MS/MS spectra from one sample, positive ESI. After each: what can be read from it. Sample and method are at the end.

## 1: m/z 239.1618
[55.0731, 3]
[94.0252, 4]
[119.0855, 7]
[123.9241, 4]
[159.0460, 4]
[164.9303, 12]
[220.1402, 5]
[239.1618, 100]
Best ion formula, uncertain: C12H24NaO3+. This ion alone may not settle the call. tR 4.0 min.

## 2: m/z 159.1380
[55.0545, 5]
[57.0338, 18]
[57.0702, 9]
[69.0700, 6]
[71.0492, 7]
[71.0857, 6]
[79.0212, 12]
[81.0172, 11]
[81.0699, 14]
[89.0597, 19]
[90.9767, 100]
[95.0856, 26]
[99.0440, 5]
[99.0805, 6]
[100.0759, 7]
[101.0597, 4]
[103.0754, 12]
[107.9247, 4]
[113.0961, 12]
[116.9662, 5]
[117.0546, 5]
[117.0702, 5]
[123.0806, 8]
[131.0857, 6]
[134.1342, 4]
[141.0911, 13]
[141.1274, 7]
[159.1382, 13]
Likely formula C9H18O2 ([M+H]+, ion C9H19O2+). tR 4.0 min.

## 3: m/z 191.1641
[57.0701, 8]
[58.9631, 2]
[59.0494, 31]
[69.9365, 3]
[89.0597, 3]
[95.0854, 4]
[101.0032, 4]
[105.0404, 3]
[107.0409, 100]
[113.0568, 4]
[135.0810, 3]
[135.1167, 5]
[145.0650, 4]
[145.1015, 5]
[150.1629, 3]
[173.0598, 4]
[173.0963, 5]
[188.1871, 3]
Best ion formula, uncertain: C10H23O3+. Some main peaks are unassigned, so the spectrum may be mixed. tR 4.1 min.

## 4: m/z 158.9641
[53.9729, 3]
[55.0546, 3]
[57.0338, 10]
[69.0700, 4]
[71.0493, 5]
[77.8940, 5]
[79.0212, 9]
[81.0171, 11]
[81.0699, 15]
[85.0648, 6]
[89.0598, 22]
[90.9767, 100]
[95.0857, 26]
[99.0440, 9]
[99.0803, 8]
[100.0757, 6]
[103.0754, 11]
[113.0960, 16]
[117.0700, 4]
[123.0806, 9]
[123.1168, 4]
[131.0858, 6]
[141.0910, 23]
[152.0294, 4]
No confident formula. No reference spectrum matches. tR 4.1 min.

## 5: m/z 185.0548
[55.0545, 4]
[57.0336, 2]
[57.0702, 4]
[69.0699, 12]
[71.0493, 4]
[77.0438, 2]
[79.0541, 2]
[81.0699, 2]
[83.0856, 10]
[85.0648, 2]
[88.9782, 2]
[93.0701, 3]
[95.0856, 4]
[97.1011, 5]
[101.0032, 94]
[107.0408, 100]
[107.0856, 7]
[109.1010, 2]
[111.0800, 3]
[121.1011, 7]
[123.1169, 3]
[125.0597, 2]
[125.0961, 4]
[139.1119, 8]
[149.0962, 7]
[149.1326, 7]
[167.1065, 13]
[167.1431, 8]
No confident formula. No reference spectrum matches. tR 4.1 min.

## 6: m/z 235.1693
[53.9163, 4]
[57.9718, 3]
[66.9856, 3]
[101.0596, 7] C5H9O2+
[157.0837, 7]
[179.1066, 18] C11H15O2+ (C4H8 lost)
[217.1944, 8]
[235.1693, 100] precursor
Best ion formula, uncertain: C15H23O2+. Estimated probability 0.81. tR 4.2 min.

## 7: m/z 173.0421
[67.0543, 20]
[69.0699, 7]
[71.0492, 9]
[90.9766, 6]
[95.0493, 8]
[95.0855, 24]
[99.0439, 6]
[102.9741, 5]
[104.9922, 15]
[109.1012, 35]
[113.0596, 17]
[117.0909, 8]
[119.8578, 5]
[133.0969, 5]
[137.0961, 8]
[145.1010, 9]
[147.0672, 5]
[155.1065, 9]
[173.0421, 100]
By mass alone: 71.0492 C4H7O+. No confident formula. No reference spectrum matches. tR 4.2 min.

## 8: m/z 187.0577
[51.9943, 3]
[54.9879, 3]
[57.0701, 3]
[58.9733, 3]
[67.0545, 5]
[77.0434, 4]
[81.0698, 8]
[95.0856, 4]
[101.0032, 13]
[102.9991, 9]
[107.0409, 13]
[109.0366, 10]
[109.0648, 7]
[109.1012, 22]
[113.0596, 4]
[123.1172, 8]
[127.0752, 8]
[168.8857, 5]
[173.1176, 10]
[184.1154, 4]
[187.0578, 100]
Best ion formula, uncertain: C6H12NaO5+. This ion alone may not settle the call. tR 4.1 min.

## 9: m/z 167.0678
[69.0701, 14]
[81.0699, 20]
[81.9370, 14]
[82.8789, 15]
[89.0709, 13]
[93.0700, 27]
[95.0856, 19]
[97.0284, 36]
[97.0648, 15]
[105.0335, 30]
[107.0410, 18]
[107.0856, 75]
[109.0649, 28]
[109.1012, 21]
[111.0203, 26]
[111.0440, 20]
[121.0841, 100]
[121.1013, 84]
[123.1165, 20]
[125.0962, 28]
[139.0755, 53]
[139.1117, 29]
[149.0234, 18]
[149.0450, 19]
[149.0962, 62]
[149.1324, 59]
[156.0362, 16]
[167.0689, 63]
By mass alone: 111.0440 C6H7O2+, 97.0648 C6H9O+, 97.0284 C5H5O2+, 95.0856 C7H11+, 89.0709 C3H9N2O+, 81.0699 C6H9+, 69.0701 C5H9+. No confident formula. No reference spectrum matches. tR 4.1 min.

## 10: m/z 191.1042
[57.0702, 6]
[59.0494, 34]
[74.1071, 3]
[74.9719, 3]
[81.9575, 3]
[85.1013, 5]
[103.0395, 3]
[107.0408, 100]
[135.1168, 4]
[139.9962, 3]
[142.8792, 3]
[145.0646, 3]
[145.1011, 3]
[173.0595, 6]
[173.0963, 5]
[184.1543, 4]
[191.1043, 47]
Best ion formula, uncertain: C10H16NaO2+. A better scan would help confirm this. tR 4.0 min.

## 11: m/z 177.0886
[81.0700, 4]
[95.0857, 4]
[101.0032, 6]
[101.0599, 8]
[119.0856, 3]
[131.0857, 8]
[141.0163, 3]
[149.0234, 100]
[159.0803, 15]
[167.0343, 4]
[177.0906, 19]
Ion formula C9H14NaO2+; adduct and structure open. This ion alone may not settle the call. Some main peaks are unassigned, so the spectrum may be mixed. tR 4.1 min.

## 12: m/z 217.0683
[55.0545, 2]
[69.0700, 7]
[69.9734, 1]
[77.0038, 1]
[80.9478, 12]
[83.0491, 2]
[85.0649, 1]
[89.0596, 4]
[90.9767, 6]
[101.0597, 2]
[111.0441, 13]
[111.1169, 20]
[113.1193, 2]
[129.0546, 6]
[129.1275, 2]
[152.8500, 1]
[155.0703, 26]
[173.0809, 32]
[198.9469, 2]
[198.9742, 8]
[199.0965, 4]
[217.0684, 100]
Best ion formula, uncertain: C7H14NaO6+. The call may need more than this one scan. tR 4.1 min.

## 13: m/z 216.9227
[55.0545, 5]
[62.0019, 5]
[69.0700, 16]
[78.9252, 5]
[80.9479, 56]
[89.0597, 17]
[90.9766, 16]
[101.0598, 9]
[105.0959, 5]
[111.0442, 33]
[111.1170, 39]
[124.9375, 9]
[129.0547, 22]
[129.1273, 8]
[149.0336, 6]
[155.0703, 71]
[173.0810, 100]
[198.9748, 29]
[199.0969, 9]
No confident formula. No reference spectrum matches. tR 4.2 min.

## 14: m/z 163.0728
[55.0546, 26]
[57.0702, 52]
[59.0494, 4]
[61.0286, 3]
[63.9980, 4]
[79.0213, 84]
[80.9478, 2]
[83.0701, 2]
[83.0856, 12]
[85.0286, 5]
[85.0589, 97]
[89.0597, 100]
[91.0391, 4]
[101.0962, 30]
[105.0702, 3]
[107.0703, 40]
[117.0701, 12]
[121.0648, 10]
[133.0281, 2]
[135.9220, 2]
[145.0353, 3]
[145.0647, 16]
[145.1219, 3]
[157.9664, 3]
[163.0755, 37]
Likely formula C10H10O2 ([M+H]+, ion C10H11O2+). tR 4.1 min.

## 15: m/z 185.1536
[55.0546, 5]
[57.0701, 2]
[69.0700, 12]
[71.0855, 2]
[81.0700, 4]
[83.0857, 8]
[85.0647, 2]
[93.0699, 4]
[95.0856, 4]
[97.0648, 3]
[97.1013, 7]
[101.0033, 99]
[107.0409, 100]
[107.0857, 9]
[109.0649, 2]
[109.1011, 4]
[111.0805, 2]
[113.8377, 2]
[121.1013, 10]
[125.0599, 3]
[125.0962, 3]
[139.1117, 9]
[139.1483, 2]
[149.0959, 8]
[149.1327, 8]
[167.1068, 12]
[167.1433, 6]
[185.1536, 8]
Likely formula C11H20O2 ([M+H]+, ion C11H21O2+). tR 4.1 min.

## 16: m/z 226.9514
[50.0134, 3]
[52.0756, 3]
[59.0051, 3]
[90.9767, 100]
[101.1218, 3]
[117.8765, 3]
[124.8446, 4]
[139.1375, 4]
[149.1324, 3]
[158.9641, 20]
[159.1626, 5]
Probably not a sample metabolite as such: salt cluster ion, C3HO4F3Na3+. A better scan would help confirm this. Estimated probability 0.95. tR 4.1 min.

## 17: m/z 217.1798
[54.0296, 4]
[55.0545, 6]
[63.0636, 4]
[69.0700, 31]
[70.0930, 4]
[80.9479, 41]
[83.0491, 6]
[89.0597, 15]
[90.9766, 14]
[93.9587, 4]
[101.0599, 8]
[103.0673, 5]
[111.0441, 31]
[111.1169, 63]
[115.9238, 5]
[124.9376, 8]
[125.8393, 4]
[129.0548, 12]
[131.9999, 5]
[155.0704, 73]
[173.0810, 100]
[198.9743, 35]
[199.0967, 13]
Best ion formula, uncertain: C12H25O3+. tR 4.1 min.

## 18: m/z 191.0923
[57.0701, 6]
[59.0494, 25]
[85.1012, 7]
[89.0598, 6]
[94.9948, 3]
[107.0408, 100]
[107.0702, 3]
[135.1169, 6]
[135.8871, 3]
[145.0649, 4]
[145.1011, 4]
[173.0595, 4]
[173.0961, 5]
Losses from the precursor: C5H8O4 to 59.0494. By mass alone: 89.0598 C4H9O2+, 85.1012 C6H13+, 59.0494 C3H7O+, 57.0701 C4H9+. No confident formula. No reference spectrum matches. tR 4.1 min.

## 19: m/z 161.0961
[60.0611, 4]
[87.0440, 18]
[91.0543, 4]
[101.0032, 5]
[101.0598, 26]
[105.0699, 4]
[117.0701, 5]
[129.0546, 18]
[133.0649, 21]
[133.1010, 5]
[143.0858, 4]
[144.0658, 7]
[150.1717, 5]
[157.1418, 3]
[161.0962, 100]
Best ion formula, uncertain: C11H13O+. A better scan would help confirm this. tR 4.2 min.

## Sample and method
Listed for the study as a whole: Synechococcus, environmental samples
Instrument: Q Exactive HF
Preparation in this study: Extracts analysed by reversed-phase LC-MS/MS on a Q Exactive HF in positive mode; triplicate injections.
Material: algae extract
Method: positive mode LC-MS/MS, Q Exactive HF
Data set: DOM Interlab-LCMS 2021 - Lab24
Keywords: InterLab Study, DOM
